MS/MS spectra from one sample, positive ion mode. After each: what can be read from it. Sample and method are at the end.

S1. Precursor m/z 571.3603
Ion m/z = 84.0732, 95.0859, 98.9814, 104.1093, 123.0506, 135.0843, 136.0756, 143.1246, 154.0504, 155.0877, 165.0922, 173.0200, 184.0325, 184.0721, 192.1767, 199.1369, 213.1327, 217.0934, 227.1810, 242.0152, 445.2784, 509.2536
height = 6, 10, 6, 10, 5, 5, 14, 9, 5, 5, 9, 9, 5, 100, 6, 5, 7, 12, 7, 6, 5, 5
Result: Tentatively the lipid LPC 22:5 or its isomer PC O-22:5 (C30H52NO7P, [M+H]+). What was isolated is the M+1 isotope of that ion. Estimated probability 0.56. RT 6.6 min.

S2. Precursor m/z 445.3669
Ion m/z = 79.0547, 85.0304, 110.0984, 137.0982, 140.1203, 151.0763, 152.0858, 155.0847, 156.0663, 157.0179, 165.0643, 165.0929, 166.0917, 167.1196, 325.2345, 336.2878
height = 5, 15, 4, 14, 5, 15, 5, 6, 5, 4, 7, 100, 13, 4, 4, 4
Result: Best ion formula, uncertain: C29H49O3+. This scan alone may not settle the call. Estimated probability 0.74. RT 6.7 min.
Annotated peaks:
79.0547 = C6H7+
151.0763 = C9H11O2+
155.0847 = C12H11+
165.0929 = C10H13O2+

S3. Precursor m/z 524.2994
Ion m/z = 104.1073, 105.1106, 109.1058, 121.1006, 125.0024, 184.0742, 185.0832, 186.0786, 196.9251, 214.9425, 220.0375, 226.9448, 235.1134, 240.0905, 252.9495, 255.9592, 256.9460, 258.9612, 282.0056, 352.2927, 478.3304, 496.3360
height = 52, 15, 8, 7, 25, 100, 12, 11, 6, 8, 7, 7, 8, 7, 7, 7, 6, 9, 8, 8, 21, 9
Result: Best ion formula, uncertain: C24H47NO9P+. Likely class: Glycerophospholipids. Estimated probability 0.55. RT 6.7 min.
Annotated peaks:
104.1073 = C5H14NO+
121.1006 = C9H13+
235.1134 = C17H15O+

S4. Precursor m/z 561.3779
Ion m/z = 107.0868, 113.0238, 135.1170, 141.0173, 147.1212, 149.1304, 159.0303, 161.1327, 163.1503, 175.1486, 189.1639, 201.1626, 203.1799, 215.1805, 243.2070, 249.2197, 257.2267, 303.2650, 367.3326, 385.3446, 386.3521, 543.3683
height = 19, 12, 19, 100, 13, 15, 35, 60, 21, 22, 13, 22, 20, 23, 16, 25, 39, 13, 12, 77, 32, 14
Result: Best ion formula, uncertain: C33H53O7+. Estimated probability 0.53. RT 6.7 min.
Annotated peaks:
107.0868 = C8H11+
113.0238 = C5H5O3+
135.1170 = C10H15+
141.0173 = C6H5O4+
159.0303 = C6H7O5+
161.1327 = C12H17+
175.1486 = C13H19+
189.1639 = C14H21+
201.1626 = C15H21+
203.1799 = C15H23+
215.1805 = C16H23+
249.2197 = C17H29O+
257.2267 = C19H29+
303.2650 = C21H35O+
367.3326 = C27H43+
385.3446 = C27H45O+
543.3683 = C33H51O6+ loss of H2O

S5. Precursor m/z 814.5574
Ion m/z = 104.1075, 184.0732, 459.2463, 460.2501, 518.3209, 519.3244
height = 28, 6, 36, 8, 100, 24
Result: Best ion formula, uncertain: C44H81NO10P+. This scan alone may not settle the call. Estimated probability 0.73. RT 6.8 min.
Annotated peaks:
104.1075 = C5H14NO+
184.0732 = C5H15NO4P+
518.3209 = C26H49NO7P+

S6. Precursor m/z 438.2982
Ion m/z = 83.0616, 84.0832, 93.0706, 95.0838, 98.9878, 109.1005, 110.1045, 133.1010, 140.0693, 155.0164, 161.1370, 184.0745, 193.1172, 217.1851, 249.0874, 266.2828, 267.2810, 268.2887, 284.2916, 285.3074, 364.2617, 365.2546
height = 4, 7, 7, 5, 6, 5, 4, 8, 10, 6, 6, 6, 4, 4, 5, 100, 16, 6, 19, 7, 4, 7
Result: Tentatively the lipid LPE O-16:1 (C21H44NO6P, [M+H]+). Estimated probability 0.59. RT 6.8 min.
Annotated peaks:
93.0706 = C7H9+
95.0838 = C7H11+
109.1005 = C8H13+
133.1010 = C10H13+
140.0693 = C7H10NO2+
266.2828 = C18H36N+
284.2916 = C18H38NO+
364.2617 = C18H39NO4P+ loss of C3H6O2

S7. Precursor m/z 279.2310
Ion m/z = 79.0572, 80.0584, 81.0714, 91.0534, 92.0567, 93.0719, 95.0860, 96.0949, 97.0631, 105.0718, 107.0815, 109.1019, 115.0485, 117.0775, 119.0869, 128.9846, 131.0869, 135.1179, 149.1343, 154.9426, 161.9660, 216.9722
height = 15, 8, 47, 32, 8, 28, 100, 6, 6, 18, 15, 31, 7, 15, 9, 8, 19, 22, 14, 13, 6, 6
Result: Probably FA 18:3, C18H30O2, as [M+H]+. Estimated probability 0.71. RT 6.8 min.
Annotated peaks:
81.0714 = C6H9+
91.0534 = C7H7+
95.0860 = C7H11+
97.0631 = C6H9O+
109.1019 = C8H13+
119.0869 = C9H11+
131.0869 = C10H11+
135.1179 = C10H15+
149.1343 = C11H17+

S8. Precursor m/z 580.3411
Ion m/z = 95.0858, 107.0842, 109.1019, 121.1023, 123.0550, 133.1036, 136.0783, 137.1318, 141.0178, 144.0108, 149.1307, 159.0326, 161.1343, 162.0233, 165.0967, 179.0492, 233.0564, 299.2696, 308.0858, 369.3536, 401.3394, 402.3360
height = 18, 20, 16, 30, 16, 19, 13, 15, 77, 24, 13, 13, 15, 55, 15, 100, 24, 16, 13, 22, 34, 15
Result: Small ions: 121.1023 C9H13+, 109.1019 C8H13+. Formula: undetermined. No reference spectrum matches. RT 6.8 min.

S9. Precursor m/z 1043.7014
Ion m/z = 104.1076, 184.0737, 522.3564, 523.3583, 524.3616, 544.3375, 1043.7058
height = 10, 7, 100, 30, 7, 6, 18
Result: The ion is C52H105N2O14P2+. Much of the strong signal is not assigned to this ion. RT 6.8 min.

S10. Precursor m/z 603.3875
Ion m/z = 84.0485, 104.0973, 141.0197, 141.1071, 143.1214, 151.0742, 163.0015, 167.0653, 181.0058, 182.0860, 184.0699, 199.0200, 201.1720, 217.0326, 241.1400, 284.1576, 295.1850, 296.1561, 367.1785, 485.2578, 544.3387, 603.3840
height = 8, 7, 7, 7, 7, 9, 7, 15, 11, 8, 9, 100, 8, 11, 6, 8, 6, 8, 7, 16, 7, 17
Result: Best ion formula, uncertain: C33H56NaO8+. This scan alone may not settle the call. Estimated probability 0.75. RT 6.8 min.
Annotated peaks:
141.0197 = C6H5O4+
241.1400 = C11H22NaO4+
295.1850 = C15H28NaO4+
367.1785 = C19H27O7+
603.3840 = C33H56NaO8+ precursor

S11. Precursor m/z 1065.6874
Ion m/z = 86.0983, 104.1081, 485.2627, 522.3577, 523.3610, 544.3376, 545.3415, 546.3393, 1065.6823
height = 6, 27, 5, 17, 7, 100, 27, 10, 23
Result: The ion is C52H104N2NaO14P2+. Much of the strong signal is not assigned to this ion. RT 6.8 min.

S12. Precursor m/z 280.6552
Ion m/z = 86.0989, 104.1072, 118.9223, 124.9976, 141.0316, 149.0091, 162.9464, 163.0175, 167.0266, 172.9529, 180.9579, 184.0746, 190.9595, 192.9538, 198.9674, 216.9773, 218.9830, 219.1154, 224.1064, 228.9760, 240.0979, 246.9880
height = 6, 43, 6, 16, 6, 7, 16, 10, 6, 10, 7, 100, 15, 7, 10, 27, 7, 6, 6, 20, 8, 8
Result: Likely inorganic or metal-containing ion. This scan alone may not settle the call. Estimated probability 0.73. RT 6.8 min.

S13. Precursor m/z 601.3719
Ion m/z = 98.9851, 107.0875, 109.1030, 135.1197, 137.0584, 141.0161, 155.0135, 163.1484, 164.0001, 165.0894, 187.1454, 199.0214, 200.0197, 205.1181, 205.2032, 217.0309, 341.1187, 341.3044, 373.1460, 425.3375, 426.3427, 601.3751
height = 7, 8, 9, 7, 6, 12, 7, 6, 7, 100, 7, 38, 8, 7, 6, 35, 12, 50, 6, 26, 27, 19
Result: Best ion formula, uncertain: C35H53O8+. This scan alone may not settle the call. Estimated probability 0.75. RT 6.9 min.
Annotated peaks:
109.1030 = C8H13+
137.0584 = C8H9O2+
163.1484 = C12H19+
165.0894 = C10H13O2+
199.0214 = C8H7O6+
341.3044 = C21H41O3+
425.3375 = C29H45O2+
601.3751 = C35H53O8+ precursor

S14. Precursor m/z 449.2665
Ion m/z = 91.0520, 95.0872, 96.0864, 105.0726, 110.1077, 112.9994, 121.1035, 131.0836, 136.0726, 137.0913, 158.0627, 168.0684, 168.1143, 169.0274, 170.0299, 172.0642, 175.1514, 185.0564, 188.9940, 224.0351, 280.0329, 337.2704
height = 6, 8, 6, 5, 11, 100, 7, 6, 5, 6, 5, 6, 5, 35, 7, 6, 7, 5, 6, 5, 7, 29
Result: [M+H]+ of C22H41O7P; a weak lead is CCCCCC=CCC=CCCCCCCCC(=O)OCC(O)COP(=O)(O)OC or something close to it. Estimated probability 0.63. RT 7.0 min.
Annotated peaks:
95.0872 = C7H11+
112.9994 = CH6O4P+
131.0836 = C10H11+
185.0564 = C5H14O5P+
188.9940 = C6H6O5P+
337.2704 = C21H37O3+
Possible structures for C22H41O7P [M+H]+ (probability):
CCCCCC=CCC=CCCCCCCCC(=O)OCC(O)COP(=O)(O)OC 0.63
none of these 0.37

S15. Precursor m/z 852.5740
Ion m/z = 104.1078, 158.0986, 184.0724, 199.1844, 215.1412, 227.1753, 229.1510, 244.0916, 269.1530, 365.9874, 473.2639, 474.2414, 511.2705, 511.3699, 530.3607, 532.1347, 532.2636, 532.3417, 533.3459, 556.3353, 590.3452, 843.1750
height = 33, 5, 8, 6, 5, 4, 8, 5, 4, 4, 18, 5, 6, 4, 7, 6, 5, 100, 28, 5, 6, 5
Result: Best ion formula, uncertain: C47H83NO10P+. Estimated probability 0.57. RT 7.0 min.
Annotated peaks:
104.1078 = C5H14NO+
184.0724 = C5H15NO4P+
215.1412 = C15H19O+
244.0916 = C7H19NO6P+
473.2639 = C24H42O7P+
474.2414 = C19H41NO10P+
511.2705 = C23H44O10P+
530.3607 = C28H53NO6P+
532.2636 = C25H43NO9P+
556.3353 = C29H51NO7P+
590.3452 = C29H53NO9P+

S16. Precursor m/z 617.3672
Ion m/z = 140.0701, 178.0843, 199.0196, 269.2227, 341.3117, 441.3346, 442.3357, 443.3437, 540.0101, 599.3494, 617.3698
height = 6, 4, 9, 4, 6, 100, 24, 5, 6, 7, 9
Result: Best ion formula, uncertain: C33H54NaO9+. This scan alone may not settle the call. Estimated probability 0.78. RT 7.1 min.
Annotated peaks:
441.3346 = C27H46NaO3+
599.3494 = C33H52NaO8+ loss of H2O
617.3698 = C33H54NaO9+ precursor

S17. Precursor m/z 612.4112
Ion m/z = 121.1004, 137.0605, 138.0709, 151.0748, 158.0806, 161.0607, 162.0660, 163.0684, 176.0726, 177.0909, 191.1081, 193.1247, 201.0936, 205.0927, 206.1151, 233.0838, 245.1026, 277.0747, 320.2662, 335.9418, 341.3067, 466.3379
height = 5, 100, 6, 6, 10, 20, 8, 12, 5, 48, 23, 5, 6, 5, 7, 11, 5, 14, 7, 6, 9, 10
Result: C33H58NO9+; most likely C33H54O9 as [M+NH4]+. No structure assigned. Likely class: Prenol lipids. This scan alone may not settle the call. Estimated probability 0.87. RT 7.1 min.
Annotated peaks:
121.1004 = C9H13+
137.0605 = C8H9O2+
151.0748 = C9H11O2+
158.0806 = C7H12NO3+
161.0607 = C10H9O2+
176.0726 = C10H10NO2+
177.0909 = C11H13O2+
191.1081 = C12H15O2+
245.1026 = C11H17O6+
341.3067 = C21H41O3+
466.3379 = C23H48NO8+

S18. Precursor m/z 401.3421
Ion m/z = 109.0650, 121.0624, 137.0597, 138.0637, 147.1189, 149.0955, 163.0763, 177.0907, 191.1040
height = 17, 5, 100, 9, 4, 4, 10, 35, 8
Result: Best ion formula, uncertain: C27H45O2+. This scan alone may not settle the call. Estimated probability 0.81. RT 7.2 min.
Annotated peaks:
109.0650 = C7H9O+
137.0597 = C8H9O2+
149.0955 = C10H13O+
163.0763 = C10H11O2+
177.0907 = C11H13O2+
Possible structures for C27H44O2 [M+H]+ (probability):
CC(C)=CCCC(C)CCCC(C)CCCC1(C)CCc2cc(O)cc(C)c2O1 0.08
CC(=CCCC(C)CCCC1(C)CCc2cc(O)cc(C)c2O1)CCCC(C)C 0.03
none of these 0.89

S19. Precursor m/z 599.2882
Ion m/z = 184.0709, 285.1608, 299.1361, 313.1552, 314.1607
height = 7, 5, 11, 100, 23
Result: [M+H]+ of C34H38N4O6; a weak lead is C=CC1=C(C)C(=Cc2[nH]c(Cc3[nH]c(C=C4NC(=O)C(C=C)=C4C)c(C)c3CCC(=O)OC)c(CCC(=O)O)c2C)NC1=O or something close to it. Likely class: Tetrapyrroles and derivatives. Estimated probability 0.51. RT 7.2 min.
Annotated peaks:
184.0709 = C7H10N3O3+
Possible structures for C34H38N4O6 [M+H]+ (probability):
C=CC1=C(C)C(=Cc2[nH]c(Cc3[nH]c(C=C4NC(=O)C(C)=C4C=C)c(C)c3CCC(=O)O)c(CCC(=O)OC)c2C)NC1=O 0.21
C=CC1=C(C)C(=Cc2[nH]c(Cc3[nH]c(C=C4NC(=O)C(C)=C4C=C)c(C)c3CCC(=O)OC)c(CCC(=O)O)c2C)NC1=O 0.07
C=CC1=C(C)C(=O)NC1=Cc1[nH]c(Cc2[nH]c(C=C3NC(=O)C(C)=C3C=C)c(C)c2CCC(=O)OC)c(CCC(=O)O)c1C 0.07
COc1cc(-c2ccc(N(C)CCN(C)c3ccc(-c4cc(OC)c(C(C)=O)c(OC)c4)nc3)cn2)cc(OC)c1C(C)=O 0.06
C=CC1=C(C)C(=Cc2[nH]c(Cc3[nH]c(C=C4NC(=O)C(C=C)=C4C)c(C)c3CCC(=O)OC)c(CCC(=O)O)c2C)NC1=O 0.04
none of these 0.55

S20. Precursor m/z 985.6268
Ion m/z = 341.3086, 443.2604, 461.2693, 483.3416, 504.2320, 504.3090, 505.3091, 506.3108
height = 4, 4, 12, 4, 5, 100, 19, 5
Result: Best ion formula, uncertain: C46H96N2NaO14P2+. Estimated probability 0.78. RT 7.2 min.

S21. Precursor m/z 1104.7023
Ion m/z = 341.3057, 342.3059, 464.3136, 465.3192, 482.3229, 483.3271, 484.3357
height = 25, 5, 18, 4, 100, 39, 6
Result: Tentatively the lipid LPC 20:4 (C28H50NO7P, [2M+NH4]+). Another ion of the same compound would help confirm this. Estimated probability 0.52. RT 7.2 min.

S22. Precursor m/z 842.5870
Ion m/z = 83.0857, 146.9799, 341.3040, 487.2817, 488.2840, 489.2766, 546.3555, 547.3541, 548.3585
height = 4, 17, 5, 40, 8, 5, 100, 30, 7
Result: Best ion formula, uncertain: C46H85NO10P+. This scan alone may not settle the call. Estimated probability 0.72. RT 7.3 min.
Annotated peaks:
83.0857 = C6H11+
341.3040 = C21H41O3+
487.2817 = C25H44O7P+
489.2766 = C21H46O10P+
546.3555 = C28H53NO7P+
547.3541 = C25H56O10P+

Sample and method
Sample origin: Mus musculus
Acquired on: maXis
Sample: extract: methanol-water (7:3); health: healthy; background: antibiotic treated (ampicillin, vancomycin, neomycin, metronidazole); treatment: gavage of Tyrosocholic acid; material: ileum; method: C18 reverse phase, ESI positive, maXis Impact HD
Data set: Antibiotic Mice All Tissue
Repository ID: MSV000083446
